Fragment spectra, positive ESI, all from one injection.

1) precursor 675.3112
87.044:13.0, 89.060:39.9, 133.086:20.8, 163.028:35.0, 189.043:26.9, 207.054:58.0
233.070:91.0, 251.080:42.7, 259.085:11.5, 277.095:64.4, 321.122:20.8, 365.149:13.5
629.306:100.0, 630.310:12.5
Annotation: Precursor loses CH2O2 to 629.306. By mass alone: 89.060 C4H9O2+, 87.044 C4H7O2+. No formula scored well. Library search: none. Retention 3.1 min.

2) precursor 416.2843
73.065:46.1 C4H9O+ from *CCOCC, 86.097:5.0, 87.044:5.7 C4H7O2+, 89.060:100.0 C4H9O2+, 90.063:3.6, 117.091:58.2 C6H13O2+ from *CCOCCOCC
133.086:54.6, 134.089:3.0, 161.117:13.6 C8H17O3+ from *CCOCCOCCOCC, 177.112:13.2 C8H17O4+, 399.259:9.8 C18H39O9+
Annotation: [M+NH4]+ of C18H38O9, probably 3,6,9,12,15,18,21,24-octaoxahexacosan-1-ol, CCOCCOCCOCCOCCOCCOCCOCCOCCO. Class: Organooxygen compounds. Confidence 0.74. Retention 3.1 min.
Chance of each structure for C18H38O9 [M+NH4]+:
- 74% 3,6,9,12,15,18,21,24-octaoxahexacosan-1-ol, CCOCCOCCOCCOCCOCCOCCOCCOCCO
- 26% something else

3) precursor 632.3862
87.044:25.9 C4H7O2+, 89.060:100.0 C4H9O2+, 99.044:27.7 C5H7O2+, 133.086:59.2, 155.070:14.3 C8H11O3+, 163.028:16.7
177.112:13.1 C8H17O4+, 189.043:13.8, 207.054:26.3, 233.070:42.8, 251.080:19.6 C12H13NO5+•, 277.095:29.7 C14H15NO5+•
585.280:29.4, 586.283:31.3
Annotation: Best ion formula, uncertain: C28H58NO14+. This spectrum alone may not be enough to confirm it. Confidence 0.61. Retention 2.9 min.

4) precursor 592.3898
87.044:10.5 C4H7O2+, 89.060:100.0 C4H9O2+, 131.070:3.8, 133.086:65.5, 177.112:17.4 C8H17O4+, 547.333:3.1
Annotation: Ion C26H58NO13+, likely [M+NH4]+ of C26H54O13; structure open. Class: Organooxygen compounds. Confidence 0.77. Retention 3.0 min.
Chance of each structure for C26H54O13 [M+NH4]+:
- 43% CCOCCOCCOCCOCCOCCOCCOCCOCCOCCOCCOCCOCCO
- 5% OCCOCCOCCOCCOCCOCCCCOCCOCCOCCOCCOCCOCCO
- 52% something else

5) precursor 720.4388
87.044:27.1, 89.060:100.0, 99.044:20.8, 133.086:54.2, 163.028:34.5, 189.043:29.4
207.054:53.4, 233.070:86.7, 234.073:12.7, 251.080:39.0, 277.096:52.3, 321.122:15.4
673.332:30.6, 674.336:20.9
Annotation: By mass alone: 99.044 C5H7O2+, 89.060 C4H9O2+, 87.044 C4H7O2+. No formula scored well. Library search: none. Retention 3.1 min.

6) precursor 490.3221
59.050:57.3 C3H7O+, 70.066:5.7, 73.029:5.3 C3H5O2+, 86.097:5.1, 87.044:17.0 C4H7O2+, 89.060:100.0 C4H9O2+
103.075:66.1 C5H11O2+ from *CCOCCOC, 125.000:5.7, 133.086:53.0, 147.102:24.6 C7H15O3+ from *CCOCCOCCOC, 151.016:5.4, 177.113:11.8 C8H17O4+
447.348:5.0, 473.296:4.6 C21H45O11+
Annotation: [M+NH4]+ of C21H44O11, probably COCCOCCOCCOCCOCCOCCOCCOCCOCCOCCO. Class: Organooxygen compounds. Confidence 0.72. Retention 3.1 min.
Chance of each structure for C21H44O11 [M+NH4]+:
- 72% COCCOCCOCCOCCOCCOCCOCCOCCOCCOCCO
- 28% something else

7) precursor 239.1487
69.070:6.8 C5H9+, 70.065:4.7, 84.081:6.7, 85.029:9.6 C4H5O2+, 89.060:100.0 C4H9O2+, 125.107:9.9
133.086:38.0, 179.070:15.8, 192.175:24.3, 193.086:18.6, 193.179:4.6, 198.001:8.7
216.012:7.2, 239.149:5.6 C10H23O6+ precursor
Annotation: Tentatively pentaethylene glycol, OCCOCCOCCOCCOCCO or a related isomer (C10H22O6, [M+H]+). Confidence 0.58. Retention 3.0 min.
Chance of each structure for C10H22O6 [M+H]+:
- 43% pentaethylene glycol, OCCOCCOCCOCCOCCO
- 57% something else

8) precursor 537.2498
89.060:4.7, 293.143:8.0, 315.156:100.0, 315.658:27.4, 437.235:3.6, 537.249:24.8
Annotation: Composition C22H42NaO13+; not identified further. Another ion of the same compound would help confirm this. Some main peaks are unassigned, so the spectrum may be mixed. Retention 3.0 min.

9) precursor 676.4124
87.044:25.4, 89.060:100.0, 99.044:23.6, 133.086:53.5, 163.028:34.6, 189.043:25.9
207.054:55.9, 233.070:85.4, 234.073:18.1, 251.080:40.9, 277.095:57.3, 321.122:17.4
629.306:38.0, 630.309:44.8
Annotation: By mass alone: 99.044 C5H7O2+, 89.060 C4H9O2+, 87.044 C4H7O2+. Formula candidates: C32H64NNaO10P+ (score 0.13, explains 88%). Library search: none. Retention 3.0 min.

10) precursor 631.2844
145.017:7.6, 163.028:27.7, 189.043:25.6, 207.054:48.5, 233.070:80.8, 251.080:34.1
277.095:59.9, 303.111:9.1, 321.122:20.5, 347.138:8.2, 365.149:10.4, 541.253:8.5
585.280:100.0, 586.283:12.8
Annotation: Precursor loses CH2O2 to 585.280. No formula scored well. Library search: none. Retention 3.0 min.

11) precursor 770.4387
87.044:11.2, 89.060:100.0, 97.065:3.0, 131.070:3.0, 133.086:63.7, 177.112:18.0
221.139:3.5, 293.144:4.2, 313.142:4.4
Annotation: By mass alone: 89.060 C4H9O2+, 87.044 C4H7O2+. No formula scored well. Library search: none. Retention 2.9 min.

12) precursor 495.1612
85.028:21.1 C4H5O2+, 86.097:20.8 C5H12N+, 166.050:31.3 C8H8NO3+, 241.100:21.4, 255.113:94.7 C15H15N2O2+, 256.096:78.5 C15H14NO3+
273.123:35.6 C15H17N2O3+, 283.107:80.7 C16H15N2O3+, 284.091:100.0 C16H14NO4+, 301.118:89.4 C16H17N2O4+, 302.100:37.3 C13H18O8+•, 335.154:25.5
390.172:37.0, 459.141:19.1 C22H23N2O9+
Annotation: Best ion formula, uncertain: C22H27N2O11+. Confidence 0.54. Retention 3.0 min.

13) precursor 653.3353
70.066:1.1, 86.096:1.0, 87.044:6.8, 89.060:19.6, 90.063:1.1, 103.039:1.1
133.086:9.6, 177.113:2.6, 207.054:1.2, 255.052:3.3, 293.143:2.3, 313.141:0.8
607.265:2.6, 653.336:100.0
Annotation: By mass alone: 103.039 C4H7O3+, 89.060 C4H9O2+, 87.044 C4H7O2+, 86.096 C5H12N+, 70.066 C4H8N+. No formula scored well. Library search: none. Retention 2.9 min.

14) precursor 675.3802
69.034:12.8 C4H5O+, 73.029:5.1 C3H5O2+, 83.049:7.2 C5H7O+, 87.044:35.9 C4H7O2+, 89.060:100.0 C4H9O2+, 99.044:27.8 C5H7O2+
111.044:14.2 C6H7O2+, 125.060:6.8 C7H9O2+, 131.070:4.9 C6H11O3+, 133.086:47.8, 155.070:14.0 C8H11O3+, 173.081:4.2 C8H13O4+
177.112:8.6 C8H17O4+, 337.169:9.3
Annotation: Best ion formula, uncertain: C30H59O16+. Confidence 0.72. Retention 3.1 min.

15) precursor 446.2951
59.050:72.5 C3H7O+, 86.096:7.7, 87.044:11.5 C4H7O2+, 89.060:100.0 C4H9O2+, 103.075:89.9 C5H11O2+ from *CCOCCOC, 114.103:13.2
121.065:16.5 C8H9O+, 133.086:57.0, 147.102:30.3 C7H15O3+ from *CCOCCOCCOC, 173.128:8.9, 177.112:13.1 C8H17O4+, 293.144:11.4
330.242:11.9, 429.269:8.8 C19H41O10+
Annotation: [M+NH4]+ of C19H40O10, probably nonaethylene glycol monomethyl ether, COCCOCCOCCOCCOCCOCCOCCOCCOCCO. Class: Organooxygen compounds. Confidence 0.73. Retention 2.9 min.
Chance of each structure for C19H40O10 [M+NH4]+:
- 73% nonaethylene glycol monomethyl ether, COCCOCCOCCOCCOCCOCCOCCOCCOCCO
- 27% something else

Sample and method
Sample origin: Homo sapiens
Instrument: Q Exactive
Study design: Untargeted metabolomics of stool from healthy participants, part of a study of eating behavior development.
Clinical group: healthy
Extract: ethanol-water (9:1)
Material: stool
Method: C18 RP-UHPLC, Q Exactive, positive mode
Study: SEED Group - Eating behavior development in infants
Tags: Metabolomics
